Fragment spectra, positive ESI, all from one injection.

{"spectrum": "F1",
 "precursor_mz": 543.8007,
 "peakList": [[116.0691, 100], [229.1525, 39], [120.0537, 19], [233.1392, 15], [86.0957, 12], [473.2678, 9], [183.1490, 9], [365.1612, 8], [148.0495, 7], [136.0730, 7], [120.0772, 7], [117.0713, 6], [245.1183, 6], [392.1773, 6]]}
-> Fragments with one fitting formula: 116.0691 C5H10NO2+, 86.0957 C5H12N+. Retention 3.0 min.

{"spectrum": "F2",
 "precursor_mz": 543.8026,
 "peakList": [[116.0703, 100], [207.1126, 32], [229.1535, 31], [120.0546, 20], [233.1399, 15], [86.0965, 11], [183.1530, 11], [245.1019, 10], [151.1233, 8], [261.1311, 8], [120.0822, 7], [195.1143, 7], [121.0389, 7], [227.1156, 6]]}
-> Fragments with one fitting formula: 151.1233 C9H15N2+, 116.0703 C5H10NO2+, 86.0965 C5H12N+. Retention 3.0 min.

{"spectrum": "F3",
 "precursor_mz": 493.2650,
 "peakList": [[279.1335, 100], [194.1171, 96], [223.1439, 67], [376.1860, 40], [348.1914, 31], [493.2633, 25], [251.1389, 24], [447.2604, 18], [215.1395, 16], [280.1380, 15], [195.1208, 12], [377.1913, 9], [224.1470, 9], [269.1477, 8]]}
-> C24H37N4O7+; most likely C24H36N4O7 as [M+H]+. No structure assigned. Retention 3.1 min.
Annotated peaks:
- 493.2633 = C24H37N4O7+ precursor
- 447.2604 = C23H35N4O5+
- 376.1860 = C19H26N3O5+
- 348.1914 = C18H26N3O4+
- 279.1335 = C14H19N2O4+
- 269.1477 = C13H21N2O4+
- 251.1389 = C13H19N2O3+
- 223.1439 = C12H19N2O2+
- 215.1395 = C10H19N2O3+
- 194.1171 = C11H16NO2+

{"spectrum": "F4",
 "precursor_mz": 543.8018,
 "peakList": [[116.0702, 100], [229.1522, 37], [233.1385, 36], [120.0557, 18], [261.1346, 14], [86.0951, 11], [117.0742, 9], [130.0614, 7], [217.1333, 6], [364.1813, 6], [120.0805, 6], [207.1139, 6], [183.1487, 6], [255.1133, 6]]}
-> Fragments with one fitting formula: 120.0805 C8H10N+, 116.0702 C5H10NO2+, 86.0951 C5H12N+. Retention 3.1 min.

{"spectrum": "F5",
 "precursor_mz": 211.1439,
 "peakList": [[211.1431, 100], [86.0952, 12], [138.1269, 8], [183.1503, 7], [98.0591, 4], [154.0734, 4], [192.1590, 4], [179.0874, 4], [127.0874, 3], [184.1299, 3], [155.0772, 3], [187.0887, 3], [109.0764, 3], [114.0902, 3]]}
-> [M+H]+ of C11H18N2O2; a weak lead is Cyclo(proline-leucine), CC(C)CC1NC(=O)C2CCCN2C1=O or something close to it. Retention 3.1 min.

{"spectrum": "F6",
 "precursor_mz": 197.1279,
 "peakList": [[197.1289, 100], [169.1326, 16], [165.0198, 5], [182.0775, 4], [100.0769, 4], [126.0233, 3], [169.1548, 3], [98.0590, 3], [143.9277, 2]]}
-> C10H17N2O2+; most likely C10H16N2O2 as [M+H]+. No structure assigned. Retention 3.1 min.

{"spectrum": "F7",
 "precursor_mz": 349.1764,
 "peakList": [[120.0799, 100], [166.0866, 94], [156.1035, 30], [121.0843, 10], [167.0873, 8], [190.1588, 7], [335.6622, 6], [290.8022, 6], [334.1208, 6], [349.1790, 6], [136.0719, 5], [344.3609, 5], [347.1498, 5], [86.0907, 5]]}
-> C18H25N2O5+; most likely C18H24N2O5 as [M+H]+. No structure assigned. Class: Carboxylic acids and derivatives. Retention 3.1 min.
Annotated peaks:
- 349.1790 = C18H25N2O5+ precursor
- 190.1588 = C13H20N+
- 166.0866 = C9H12NO2+
- 120.0799 = C8H10N+

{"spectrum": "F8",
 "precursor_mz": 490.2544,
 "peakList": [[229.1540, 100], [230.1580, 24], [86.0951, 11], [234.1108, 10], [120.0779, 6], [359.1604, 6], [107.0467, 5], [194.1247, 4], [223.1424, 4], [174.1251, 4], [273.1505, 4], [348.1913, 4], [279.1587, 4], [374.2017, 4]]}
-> Best ion formula, uncertain: C25H36N3O7+. This spectrum alone may not be enough to confirm it. Retention 3.1 min.
Annotated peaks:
- 234.1108 = C13H16NO3+
- 229.1540 = C11H21N2O3+
- 223.1424 = C12H19N2O2+
- 86.0951 = C5H12N+

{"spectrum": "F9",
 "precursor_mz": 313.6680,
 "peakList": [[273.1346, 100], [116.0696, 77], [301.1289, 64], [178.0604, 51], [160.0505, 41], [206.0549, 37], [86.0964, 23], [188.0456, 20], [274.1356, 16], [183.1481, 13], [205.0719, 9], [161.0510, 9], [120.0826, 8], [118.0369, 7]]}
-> Fragments with one fitting formula: 86.0964 C5H12N+. Retention 3.1 min.

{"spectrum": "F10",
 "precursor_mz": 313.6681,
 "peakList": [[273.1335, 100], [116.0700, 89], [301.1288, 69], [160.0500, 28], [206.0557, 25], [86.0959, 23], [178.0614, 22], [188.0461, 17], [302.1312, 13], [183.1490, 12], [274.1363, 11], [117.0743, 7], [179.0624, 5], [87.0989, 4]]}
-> Fragments with one fitting formula: 86.0959 C5H12N+. Retention 3.1 min.

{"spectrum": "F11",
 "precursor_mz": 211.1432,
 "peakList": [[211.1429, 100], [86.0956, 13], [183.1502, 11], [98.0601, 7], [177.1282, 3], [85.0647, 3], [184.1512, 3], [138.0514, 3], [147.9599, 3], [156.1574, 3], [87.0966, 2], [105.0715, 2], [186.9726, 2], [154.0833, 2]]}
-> Best ion formula, uncertain: C11H19N2O2+. Retention 3.1 min.

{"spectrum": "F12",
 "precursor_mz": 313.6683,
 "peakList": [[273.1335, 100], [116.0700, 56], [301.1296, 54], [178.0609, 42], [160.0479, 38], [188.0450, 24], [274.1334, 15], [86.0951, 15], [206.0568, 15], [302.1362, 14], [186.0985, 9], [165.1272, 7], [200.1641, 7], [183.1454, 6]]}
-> Fragments with one fitting formula: 86.0951 C5H12N+. Retention 3.2 min.

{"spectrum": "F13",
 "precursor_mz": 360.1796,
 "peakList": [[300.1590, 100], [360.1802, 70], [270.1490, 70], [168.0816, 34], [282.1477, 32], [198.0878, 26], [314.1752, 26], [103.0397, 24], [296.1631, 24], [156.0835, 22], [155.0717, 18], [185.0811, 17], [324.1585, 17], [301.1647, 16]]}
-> C20H26NO5+; most likely C20H25NO5 as [M+H]+. No structure assigned. Retention 3.2 min.
Annotated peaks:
- 324.1585 = C20H22NO3+
- 314.1752 = C19H24NO3+
- 300.1590 = C18H22NO3+
- 296.1631 = C19H22NO2+
- 282.1477 = C18H20NO2+
- 270.1490 = C17H20NO2+
- 198.0878 = C10H14O4+•
- 185.0811 = C9H13O4+
- 155.0717 = C11H9N+•
- 103.0397 = C4H7O3+

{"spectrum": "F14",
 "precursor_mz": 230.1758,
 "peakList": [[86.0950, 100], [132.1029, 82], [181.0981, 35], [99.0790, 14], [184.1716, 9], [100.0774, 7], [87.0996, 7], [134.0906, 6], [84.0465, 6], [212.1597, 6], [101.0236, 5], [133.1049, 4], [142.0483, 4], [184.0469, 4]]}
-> Composition C12H24NO3+; not identified further. A better scan would help confirm this. Retention 3.2 min.

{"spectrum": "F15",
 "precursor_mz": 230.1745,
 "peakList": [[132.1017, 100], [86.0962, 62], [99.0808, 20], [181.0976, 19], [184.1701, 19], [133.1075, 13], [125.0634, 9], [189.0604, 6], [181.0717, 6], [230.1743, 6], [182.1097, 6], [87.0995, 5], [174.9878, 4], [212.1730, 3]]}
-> C12H24NO3+; most likely C12H23NO3 as [M+H]+. No structure assigned. Class: Carboxylic acids and derivatives. A better scan would help confirm this. Retention 3.2 min.
Annotated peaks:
- 230.1743 = C12H24NO3+ precursor
- 184.1701 = C11H22NO+
- 132.1017 = C6H14NO2+
- 99.0808 = C6H11O+
- 86.0962 = C5H12N+

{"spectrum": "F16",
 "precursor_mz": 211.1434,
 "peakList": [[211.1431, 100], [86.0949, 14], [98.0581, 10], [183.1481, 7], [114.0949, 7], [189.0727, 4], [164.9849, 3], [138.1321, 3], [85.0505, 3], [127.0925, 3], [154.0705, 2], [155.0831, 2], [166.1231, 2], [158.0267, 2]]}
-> Composition C11H19N2O2+; not identified further. Retention 3.2 min.

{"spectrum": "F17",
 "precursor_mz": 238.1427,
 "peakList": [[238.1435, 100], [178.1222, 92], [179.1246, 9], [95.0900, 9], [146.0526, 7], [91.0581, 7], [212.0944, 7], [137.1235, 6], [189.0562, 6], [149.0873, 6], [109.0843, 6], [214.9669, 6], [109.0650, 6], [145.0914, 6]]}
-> C13H20NO3+; most likely C13H19NO3 as [M+H]+. No structure assigned. A better scan would help confirm this. Retention 3.4 min.
Annotated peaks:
- 238.1435 = C13H20NO3+ precursor
- 178.1222 = C11H16NO+
- 109.0650 = C7H9O+

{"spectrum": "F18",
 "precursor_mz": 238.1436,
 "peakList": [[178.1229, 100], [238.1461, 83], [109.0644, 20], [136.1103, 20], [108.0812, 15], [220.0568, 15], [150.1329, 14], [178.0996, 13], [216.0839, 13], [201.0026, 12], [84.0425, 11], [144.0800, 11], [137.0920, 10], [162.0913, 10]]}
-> Mass differences fit C2H4O2 to 178.1229. Fragments with one fitting formula: 108.0812 C7H10N+. Tentative formulas, best first: C13H20NO3+ (score 0.40, explains 46%). Retention 3.4 min.

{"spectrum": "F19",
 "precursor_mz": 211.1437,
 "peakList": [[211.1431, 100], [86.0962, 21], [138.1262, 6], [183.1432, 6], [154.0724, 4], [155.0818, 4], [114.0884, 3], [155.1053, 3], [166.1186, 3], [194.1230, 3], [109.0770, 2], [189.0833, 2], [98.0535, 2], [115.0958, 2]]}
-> C11H19N2O2+; most likely C11H18N2O2 as [M+H]+. No structure assigned. Class: Carboxylic acids and derivatives. Retention 3.4 min.
Annotated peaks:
- 211.1431 = C11H19N2O2+ precursor
- 155.1053 = C9H15O2+
- 155.0818 = C7H11N2O2+
- 154.0724 = C7H10N2O2+•
- 138.1262 = C9H16N+
- 86.0962 = C5H12N+
Chance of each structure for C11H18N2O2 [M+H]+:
- Cyclo(proline-leucine), CC(C)CC1NC(=O)C2CCCN2C1=O, p=0.27
- CCCCC1NC(=O)C2CCCN2C1=O, p=0.07
- something else, p=0.66

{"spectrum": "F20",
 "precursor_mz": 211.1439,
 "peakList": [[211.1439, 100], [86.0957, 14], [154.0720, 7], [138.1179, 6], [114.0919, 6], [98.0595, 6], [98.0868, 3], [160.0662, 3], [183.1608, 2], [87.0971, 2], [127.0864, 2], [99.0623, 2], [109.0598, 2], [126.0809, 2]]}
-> C11H19N2O2+; most likely C11H18N2O2 as [M+H]+. No structure assigned. Retention 3.5 min.
Annotated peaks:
- 211.1439 = C11H19N2O2+ precursor
- 154.0720 = C7H10N2O2+•
- 127.0864 = C6H11N2O+
- 114.0919 = C6H12NO+
- 98.0595 = C5H8NO+
- 86.0957 = C5H12N+
Chance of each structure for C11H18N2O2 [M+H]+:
- Cyclo(proline-leucine), CC(C)CC1NC(=O)C2CCCN2C1=O, p=0.09
- CCCCC1NC(=O)C2CCCN2C1=O, p=0.06
- something else, p=0.85

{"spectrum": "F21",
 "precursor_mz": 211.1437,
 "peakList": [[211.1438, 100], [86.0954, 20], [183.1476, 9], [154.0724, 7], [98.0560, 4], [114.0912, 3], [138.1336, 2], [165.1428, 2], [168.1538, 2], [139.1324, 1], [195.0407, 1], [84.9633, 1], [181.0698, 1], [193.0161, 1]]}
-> C11H19N2O2+; most likely C11H18N2O2 as [M+H]+. No structure assigned. Class: Carboxylic acids and derivatives. Retention 3.5 min.
Annotated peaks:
- 211.1438 = C11H19N2O2+ precursor
- 183.1476 = C10H19N2O+
- 154.0724 = C7H10N2O2+•
- 114.0912 = C6H12NO+
- 86.0954 = C5H12N+
Chance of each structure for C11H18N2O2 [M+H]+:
- Cyclo(proline-leucine), CC(C)CC1NC(=O)C2CCCN2C1=O, p=0.21
- CCCCC1NC(=O)C2CCCN2C1=O, p=0.05
- something else, p=0.74

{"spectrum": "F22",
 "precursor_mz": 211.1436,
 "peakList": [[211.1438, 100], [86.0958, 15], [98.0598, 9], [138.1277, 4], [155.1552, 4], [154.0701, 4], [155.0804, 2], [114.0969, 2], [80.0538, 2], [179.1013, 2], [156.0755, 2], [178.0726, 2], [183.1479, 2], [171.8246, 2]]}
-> C11H19N2O2+; most likely C11H18N2O2 as [M+H]+. No structure assigned. Class: Carboxylic acids and derivatives. Retention 3.5 min.
Annotated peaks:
- 211.1438 = C11H19N2O2+ precursor
- 183.1479 = C10H19N2O+
- 155.0804 = C7H11N2O2+
- 138.1277 = C9H16N+
- 98.0598 = C5H8NO+
- 86.0958 = C5H12N+
Chance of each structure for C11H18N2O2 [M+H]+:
- Cyclo(proline-leucine), CC(C)CC1NC(=O)C2CCCN2C1=O, p=0.09
- CCCCC1NC(=O)C2CCCN2C1=O, p=0.07
- something else, p=0.84

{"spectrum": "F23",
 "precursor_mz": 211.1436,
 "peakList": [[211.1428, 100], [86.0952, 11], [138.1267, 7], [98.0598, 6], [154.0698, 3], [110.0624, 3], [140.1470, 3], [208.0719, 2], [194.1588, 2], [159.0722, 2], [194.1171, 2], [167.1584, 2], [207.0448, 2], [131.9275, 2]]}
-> [M+H]+ of C11H18N2O2; a weak lead is Cyclo(proline-leucine), CC(C)CC1NC(=O)C2CCCN2C1=O or something close to it. Retention 3.5 min.

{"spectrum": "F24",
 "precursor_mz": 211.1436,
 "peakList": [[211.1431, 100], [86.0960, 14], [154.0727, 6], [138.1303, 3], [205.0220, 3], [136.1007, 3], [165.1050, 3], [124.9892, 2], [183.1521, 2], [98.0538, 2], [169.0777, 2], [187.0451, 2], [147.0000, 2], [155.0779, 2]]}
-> C11H19N2O2+; most likely C11H18N2O2 as [M+H]+. No structure assigned. Retention 3.5 min.

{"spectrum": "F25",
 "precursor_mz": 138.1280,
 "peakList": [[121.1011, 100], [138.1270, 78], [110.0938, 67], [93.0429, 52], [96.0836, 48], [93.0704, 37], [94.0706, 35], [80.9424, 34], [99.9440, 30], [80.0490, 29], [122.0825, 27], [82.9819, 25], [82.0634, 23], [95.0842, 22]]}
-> C9H16N+; most likely C9H15N as [M+H]+. No structure assigned. Much of the strong signal is not assigned to this ion. Retention 3.5 min.

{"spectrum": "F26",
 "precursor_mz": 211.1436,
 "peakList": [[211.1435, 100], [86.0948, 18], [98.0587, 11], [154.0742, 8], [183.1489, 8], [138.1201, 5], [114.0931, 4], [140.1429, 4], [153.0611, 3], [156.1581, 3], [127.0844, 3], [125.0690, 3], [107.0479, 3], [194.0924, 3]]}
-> Composition C11H19N2O2+; not identified further. Retention 3.5 min.

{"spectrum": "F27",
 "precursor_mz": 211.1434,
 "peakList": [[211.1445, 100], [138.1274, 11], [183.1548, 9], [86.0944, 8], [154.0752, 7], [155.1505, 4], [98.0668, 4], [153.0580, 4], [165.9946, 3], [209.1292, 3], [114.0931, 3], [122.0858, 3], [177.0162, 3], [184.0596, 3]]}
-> Cyclo(proline-leucine), CC(C)CC1NC(=O)C2CCCN2C1=O or a close isomer (C11H18N2O2, [M+H]+). Retention 3.6 min.

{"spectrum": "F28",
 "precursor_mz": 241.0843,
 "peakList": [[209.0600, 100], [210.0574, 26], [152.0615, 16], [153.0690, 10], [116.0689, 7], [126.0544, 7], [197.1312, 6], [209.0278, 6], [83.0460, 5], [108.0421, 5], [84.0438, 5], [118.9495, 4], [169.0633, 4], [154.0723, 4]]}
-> C15H13O3+; most likely C15H12O3 as [M+H]+. No structure assigned. A better scan would help confirm this. Retention 3.6 min.
Annotated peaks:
- 209.0600 = C14H9O2+
- 169.0633 = C12H9O+
- 153.0690 = C12H9+
- 152.0615 = C12H8+•
Chance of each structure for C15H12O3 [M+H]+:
- Methyl 2-benzoylbenzoate, COC(=O)c1ccccc1C(=O)c1ccccc1, p=0.25
- something else, p=0.75

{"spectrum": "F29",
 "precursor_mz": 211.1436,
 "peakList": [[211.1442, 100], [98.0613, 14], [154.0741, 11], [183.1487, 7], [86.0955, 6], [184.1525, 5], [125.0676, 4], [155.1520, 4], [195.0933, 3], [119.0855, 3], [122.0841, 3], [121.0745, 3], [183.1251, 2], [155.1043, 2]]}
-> Composition C11H19N2O2+; not identified further. Retention 3.6 min.

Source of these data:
Study organism: Homo sapiens
MS platform: maXis
Material: culture supernatant
Medium: tryptic soy broth
Setting: anaerobic
Method: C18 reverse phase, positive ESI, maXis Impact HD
Strain: Bifidobacterium sp. 12 1 47BFAA
Extract: SPE, 100% methanol elution
Dataset: HMP cultures full set
Keywords: bacteria, cultures, gut
Repository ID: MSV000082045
